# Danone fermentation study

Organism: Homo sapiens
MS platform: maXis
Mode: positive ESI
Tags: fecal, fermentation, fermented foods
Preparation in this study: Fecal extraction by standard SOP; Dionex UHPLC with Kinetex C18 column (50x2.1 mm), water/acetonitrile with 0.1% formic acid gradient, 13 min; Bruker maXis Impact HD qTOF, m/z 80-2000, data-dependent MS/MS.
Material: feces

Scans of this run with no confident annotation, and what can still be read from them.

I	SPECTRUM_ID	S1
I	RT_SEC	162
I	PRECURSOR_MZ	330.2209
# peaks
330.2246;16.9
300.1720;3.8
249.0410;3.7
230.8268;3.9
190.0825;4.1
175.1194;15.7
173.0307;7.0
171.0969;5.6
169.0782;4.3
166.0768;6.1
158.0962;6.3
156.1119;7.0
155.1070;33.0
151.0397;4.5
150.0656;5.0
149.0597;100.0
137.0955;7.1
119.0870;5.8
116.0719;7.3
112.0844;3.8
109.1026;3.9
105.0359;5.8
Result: Best ion formula, uncertain: C15H29N4O4+. The selected precursor is its M+1 isotope peak.

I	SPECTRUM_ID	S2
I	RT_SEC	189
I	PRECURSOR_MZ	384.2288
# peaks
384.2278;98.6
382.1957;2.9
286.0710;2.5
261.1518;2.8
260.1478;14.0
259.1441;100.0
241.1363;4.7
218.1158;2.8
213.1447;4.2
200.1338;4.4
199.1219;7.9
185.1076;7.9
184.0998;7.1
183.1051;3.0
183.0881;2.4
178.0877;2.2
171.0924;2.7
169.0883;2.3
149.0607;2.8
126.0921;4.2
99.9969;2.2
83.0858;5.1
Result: Fragments with one fitting formula: 83.0858 C6H11+. Tentative formulas, best first: C22H30N3O3+ (score 0.09, explains 50%). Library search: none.

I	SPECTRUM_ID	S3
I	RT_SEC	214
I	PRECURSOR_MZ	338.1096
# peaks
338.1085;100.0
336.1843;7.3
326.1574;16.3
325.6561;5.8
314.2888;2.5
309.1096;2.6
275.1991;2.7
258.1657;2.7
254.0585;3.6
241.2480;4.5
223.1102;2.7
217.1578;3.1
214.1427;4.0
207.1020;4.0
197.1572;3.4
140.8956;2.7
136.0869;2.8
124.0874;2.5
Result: Fragments with one fitting formula: 136.0869 C7H10N3+, 124.0874 C6H10N3+. No formula scored well. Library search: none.

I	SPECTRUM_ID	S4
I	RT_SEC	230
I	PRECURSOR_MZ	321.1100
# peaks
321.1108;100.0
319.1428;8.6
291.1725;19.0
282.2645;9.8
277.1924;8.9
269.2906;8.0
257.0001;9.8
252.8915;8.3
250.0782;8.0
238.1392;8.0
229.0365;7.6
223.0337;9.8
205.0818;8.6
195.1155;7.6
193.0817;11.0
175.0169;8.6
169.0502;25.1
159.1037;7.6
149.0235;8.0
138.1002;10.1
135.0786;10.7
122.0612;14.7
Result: Ion formula C18H18NaO4+; adduct and structure open. This ion alone may not settle the call.

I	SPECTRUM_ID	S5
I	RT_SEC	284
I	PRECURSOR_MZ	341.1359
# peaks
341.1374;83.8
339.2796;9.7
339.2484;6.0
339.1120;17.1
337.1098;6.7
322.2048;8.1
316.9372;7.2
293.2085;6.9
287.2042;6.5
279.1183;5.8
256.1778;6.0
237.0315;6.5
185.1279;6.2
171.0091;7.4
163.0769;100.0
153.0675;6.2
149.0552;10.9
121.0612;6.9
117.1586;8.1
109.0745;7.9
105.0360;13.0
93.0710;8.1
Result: Best ion formula, uncertain: C18H22NaO5+. This ion alone may not settle the call.

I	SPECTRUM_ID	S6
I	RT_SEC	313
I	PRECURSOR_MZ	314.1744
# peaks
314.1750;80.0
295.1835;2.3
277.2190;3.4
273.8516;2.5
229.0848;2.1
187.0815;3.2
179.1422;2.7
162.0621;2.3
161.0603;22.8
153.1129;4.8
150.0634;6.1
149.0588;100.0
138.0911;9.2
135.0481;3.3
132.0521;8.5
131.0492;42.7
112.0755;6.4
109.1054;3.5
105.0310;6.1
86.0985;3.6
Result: Ion formula C19H24NO3+; adduct and structure open. This scan alone may not settle the call.

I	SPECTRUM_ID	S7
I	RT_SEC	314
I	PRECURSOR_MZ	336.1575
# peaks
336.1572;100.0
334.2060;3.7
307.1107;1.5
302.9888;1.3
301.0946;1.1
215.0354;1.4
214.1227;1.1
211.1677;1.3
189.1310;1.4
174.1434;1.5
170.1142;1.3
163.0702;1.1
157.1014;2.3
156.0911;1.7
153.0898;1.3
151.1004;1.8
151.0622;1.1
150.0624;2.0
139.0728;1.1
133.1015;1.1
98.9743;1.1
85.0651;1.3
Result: Ion formula C19H23NNaO3+; adduct and structure open. This ion alone may not settle the call.

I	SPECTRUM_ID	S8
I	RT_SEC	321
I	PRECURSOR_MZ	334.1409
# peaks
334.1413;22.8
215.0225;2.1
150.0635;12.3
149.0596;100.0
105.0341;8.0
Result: [M+Na]+ of C19H21NO3; best candidate, uncertain: Piperettine, O=C(C=CC=CC=Cc1ccc2c(c1)OCO2)N1CCCCC1. Likely class: Benzodioxoles. This ion alone may not settle the call.
Peak assignments: 105.0341: C7H5O+; 149.0596: C9H9O2+; 334.1413: C19H21NNaO3+ precursor

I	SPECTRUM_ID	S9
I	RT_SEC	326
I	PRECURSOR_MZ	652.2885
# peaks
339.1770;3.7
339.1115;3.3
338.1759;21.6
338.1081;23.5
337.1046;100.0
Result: Tentative formulas, best first: C37H43NNaO8+ (score 0.14, explains 100%). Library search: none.

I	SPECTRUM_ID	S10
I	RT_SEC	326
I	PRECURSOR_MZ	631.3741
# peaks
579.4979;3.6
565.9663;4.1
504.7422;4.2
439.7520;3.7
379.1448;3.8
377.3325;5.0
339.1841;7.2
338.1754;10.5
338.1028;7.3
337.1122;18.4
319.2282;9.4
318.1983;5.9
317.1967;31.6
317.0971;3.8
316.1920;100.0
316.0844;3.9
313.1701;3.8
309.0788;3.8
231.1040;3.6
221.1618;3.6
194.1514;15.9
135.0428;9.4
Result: Best ion formula, uncertain: C38H51N2O6+.
Peak assignments: 316.1920: C19H26NO3+; 319.2282: C20H31O3+; 338.1028: C19H16NO5+; 338.1754: C21H24NO3+

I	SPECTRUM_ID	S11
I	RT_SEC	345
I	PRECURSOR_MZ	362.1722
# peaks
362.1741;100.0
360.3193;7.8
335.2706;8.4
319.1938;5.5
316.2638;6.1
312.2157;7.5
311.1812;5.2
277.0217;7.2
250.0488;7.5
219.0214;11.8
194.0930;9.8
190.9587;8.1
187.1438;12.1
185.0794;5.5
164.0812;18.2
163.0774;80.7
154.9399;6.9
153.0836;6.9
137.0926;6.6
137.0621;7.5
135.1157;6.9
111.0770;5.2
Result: Best ion formula, uncertain: C21H25NNaO3+. This ion alone may not settle the call.

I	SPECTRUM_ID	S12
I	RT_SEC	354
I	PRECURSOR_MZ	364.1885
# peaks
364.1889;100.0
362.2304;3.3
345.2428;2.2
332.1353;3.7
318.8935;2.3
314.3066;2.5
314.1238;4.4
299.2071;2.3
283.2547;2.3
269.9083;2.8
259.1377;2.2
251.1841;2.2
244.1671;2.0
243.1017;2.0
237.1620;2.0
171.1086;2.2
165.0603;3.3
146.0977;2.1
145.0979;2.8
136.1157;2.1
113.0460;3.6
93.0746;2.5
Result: Ion formula C21H27NNaO3+; adduct and structure open. This ion alone may not settle the call.

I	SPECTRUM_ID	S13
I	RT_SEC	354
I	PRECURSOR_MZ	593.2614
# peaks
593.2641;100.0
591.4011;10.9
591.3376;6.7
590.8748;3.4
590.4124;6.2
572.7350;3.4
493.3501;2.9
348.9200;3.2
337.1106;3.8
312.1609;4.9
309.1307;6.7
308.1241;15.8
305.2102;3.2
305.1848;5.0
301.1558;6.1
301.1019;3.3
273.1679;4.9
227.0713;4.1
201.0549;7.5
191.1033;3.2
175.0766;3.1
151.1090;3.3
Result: Best ion formula, uncertain: C34H38N2NaO6+. Likely class: Benzodioxoles. This ion alone may not settle the call.
Peak assignments: 151.1090: C8H16NaO+; 191.1033: C7H15N2O4+; 201.0549: C12H9O3+; 227.0713: C14H11O3+; 273.1679: C12H26NaO5+; 301.1019: C24H13+; 305.1848: C15H26N2NaO3+; 308.1241: C14H21NaO6+•; 309.1307: C14H22NaO6+; 312.1609: C19H22NO3+; 337.1106: C23H15NO2+•; 593.2641: C34H38N2NaO6+ precursor

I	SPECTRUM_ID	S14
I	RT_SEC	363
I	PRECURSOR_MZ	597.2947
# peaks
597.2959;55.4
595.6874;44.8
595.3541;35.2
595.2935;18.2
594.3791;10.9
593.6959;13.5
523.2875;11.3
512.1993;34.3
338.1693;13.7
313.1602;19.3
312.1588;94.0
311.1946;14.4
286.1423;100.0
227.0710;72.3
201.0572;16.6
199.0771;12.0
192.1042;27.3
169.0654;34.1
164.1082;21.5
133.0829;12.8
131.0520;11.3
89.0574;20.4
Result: Likely formula C36H40N2O6 ([M+H]+, ion C36H41N2O6+). This scan alone may not settle the call.
Candidates for C36H40N2O6 [M+H]+, with the chance of each: O=C(C1C=CC(C=Cc2ccc3c(c2)OCO3)C(C=Cc2ccc3c(c2)OCO3)C1C(=O)N1CCCCC1)N1CCCCC1 (7%); Pipercyclobutanamide B, O=C(C=CC1C(C=CC=Cc2ccc3c(c2)OCO3)C(C(=O)N2CCCCC2)C1c1ccc2c(c1)OCO2)N1CCCCC1 (4%); O=C(C=CC1C(C=Cc2ccc3c(c2)OCO3)C(C=Cc2ccc3c(c2)OCO3)C1C(=O)N1CCCCC1)N1CCCCC1 (4%); O=C(C=CC1C(C=Cc2ccc3c(c2)OCO3)C(C=CC(=O)N2CCCCC2)C1c1ccc2c(c1)OCO2)N1CCCCC1 (in silico) (3%); other (82%)
Peak assignments: 169.0654: C12H9O+; 227.0710: C14H11O3+; 286.1423: C14H22O6+•; 312.1588: C19H22NO3+; 597.2959: C36H41N2O6+ precursor

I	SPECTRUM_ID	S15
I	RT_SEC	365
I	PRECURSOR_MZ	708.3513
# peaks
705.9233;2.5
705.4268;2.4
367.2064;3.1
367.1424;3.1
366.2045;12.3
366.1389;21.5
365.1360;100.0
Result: Tentative formulas, best first: C36H55NO11P+ (score 0.10, explains 83%). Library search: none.

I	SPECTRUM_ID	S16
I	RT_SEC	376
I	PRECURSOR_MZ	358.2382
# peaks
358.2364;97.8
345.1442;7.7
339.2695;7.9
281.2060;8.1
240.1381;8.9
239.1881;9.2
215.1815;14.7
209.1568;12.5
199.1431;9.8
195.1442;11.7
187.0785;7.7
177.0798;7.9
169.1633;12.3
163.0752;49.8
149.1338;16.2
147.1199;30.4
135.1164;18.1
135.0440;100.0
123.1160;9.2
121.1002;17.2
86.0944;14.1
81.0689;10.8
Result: Best ion formula, uncertain: C22H32NO3+.
Peak assignments: 123.1160: C9H15+; 135.0440: C8H7O2+; 135.1164: C10H15+; 163.0752: C10H11O2+; 240.1381: C16H18NO+; 358.2364: C22H32NO3+ precursor

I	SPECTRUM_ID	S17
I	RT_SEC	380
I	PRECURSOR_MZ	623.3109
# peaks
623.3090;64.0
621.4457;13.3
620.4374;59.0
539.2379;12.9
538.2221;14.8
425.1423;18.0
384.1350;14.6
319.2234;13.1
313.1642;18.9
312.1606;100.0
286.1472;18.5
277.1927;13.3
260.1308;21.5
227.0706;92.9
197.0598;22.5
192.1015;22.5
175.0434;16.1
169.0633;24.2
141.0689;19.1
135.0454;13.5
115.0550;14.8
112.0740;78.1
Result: Best ion formula, uncertain: C38H43N2O6+.
Peak assignments: 115.0550: C9H7+; 192.1015: C11H14NO2+; 197.0598: C13H9O2+; 227.0706: C14H11O3+; 260.1308: C18H16N2+•; 286.1472: C20H18N2+•; 312.1606: C19H22NO3+; 319.2234: C15H31N2O5+; 384.1350: C25H20O4+•; 538.2221: C33H32NO6+ (C5H11N lost); 623.3090: C38H43N2O6+ precursor

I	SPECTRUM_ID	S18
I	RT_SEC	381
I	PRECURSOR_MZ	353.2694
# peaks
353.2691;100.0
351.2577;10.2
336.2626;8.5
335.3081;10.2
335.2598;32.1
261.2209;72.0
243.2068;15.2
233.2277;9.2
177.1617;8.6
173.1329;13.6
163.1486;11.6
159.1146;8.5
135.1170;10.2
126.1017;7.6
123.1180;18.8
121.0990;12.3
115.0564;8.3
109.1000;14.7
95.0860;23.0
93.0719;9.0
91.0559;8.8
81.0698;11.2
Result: Tentatively the lipid MG 18:3 (C21H36O4, [M+H]+).

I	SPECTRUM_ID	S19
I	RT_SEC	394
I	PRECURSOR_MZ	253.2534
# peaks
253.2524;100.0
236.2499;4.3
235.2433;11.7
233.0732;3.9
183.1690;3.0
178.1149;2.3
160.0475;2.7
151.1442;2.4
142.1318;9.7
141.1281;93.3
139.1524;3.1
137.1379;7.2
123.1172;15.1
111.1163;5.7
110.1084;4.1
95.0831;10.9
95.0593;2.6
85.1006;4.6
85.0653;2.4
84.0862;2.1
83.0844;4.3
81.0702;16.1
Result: Likely formula C17H32O ([M+H]+, ion C17H33O+).
Peak assignments: 81.0702: C6H9+; 85.1006: C6H13+; 111.1163: C8H15+; 123.1172: C9H15+; 141.1281: C9H17O+; 253.2524: C17H33O+ precursor

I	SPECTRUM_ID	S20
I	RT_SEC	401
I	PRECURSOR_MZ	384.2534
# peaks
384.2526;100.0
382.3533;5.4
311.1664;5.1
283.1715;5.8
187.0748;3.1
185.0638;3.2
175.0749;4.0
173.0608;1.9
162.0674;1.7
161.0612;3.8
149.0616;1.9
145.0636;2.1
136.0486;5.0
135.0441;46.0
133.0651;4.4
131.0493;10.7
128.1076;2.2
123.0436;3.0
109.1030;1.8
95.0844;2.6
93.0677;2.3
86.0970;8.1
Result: Tentatively guineensine, CC(C)CNC(=O)C=CC=CCCCCCCC=Cc1ccc2c(c1)OCO2 or a related isomer (C24H33NO3, [M+H]+).
Candidates for C24H33NO3 [M+H]+, with the chance of each: guineensine, CC(C)CNC(=O)C=CC=CCCCCCCC=Cc1ccc2c(c1)OCO2 (66%); other (34%)
Peak assignments: 86.0970: C5H12N+; 123.0436: C7H7O2+; 128.1076: C7H14NO+; 131.0493: C9H7O+; 133.0651: C9H9O+; 135.0441: C8H7O2+; 173.0608: C11H9O2+; 175.0749: C11H11O2+; 187.0748: C12H11O2+; 384.2526: C24H34NO3+ precursor

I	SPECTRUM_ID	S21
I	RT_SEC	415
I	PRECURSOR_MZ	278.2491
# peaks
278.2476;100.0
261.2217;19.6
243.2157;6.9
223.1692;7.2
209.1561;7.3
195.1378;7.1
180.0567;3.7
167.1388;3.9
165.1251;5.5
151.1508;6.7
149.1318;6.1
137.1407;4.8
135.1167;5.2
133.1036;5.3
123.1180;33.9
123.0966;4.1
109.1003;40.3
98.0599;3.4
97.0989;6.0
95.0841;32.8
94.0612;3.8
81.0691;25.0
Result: Precursor loses NH3 to 261.2217. Fragments with one fitting formula: 135.1167 C10H15+, 98.0599 C5H8NO+. No formula scored well. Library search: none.

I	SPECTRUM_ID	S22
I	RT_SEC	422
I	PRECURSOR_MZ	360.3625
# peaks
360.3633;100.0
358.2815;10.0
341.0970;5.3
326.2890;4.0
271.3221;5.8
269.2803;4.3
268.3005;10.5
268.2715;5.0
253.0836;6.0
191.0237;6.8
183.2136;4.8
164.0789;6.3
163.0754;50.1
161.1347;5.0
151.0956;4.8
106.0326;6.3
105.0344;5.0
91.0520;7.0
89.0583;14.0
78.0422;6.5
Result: Best ion formula, uncertain: C25H46N+.
